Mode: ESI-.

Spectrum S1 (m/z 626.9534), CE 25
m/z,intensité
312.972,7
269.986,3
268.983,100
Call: Reads as inorganic or metal-containing ion. Confidence 0.80.

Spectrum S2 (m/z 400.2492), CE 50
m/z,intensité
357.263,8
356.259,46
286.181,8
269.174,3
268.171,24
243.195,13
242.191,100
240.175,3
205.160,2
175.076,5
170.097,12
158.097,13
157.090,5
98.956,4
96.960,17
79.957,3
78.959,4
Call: Tentative composition C24H34NO4-. Confidence 0.71.
Chance of each structure for C24H35NO4 [M-H]-: CCCCCCCCCc1ccc(CNCC#CCC(C)(C(=O)O)C(=O)O)cc1 0.14 | not listed 0.86
Peaks: 356.259 C23H34NO2- | 286.181 C18H24NO2- | 268.171 C18H22NO- | 242.191 C17H24N- | 175.076 C11H11O2- | 170.097 C12H12N- | 158.097 C11H12N-

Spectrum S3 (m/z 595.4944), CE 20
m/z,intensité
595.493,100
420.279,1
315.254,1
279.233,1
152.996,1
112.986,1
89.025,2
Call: Tentative composition C36H67O6-.

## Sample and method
Source given for the study: Homo sapiens
Project: Recurrent unidentified spectra of human plasma (consensus spectra)
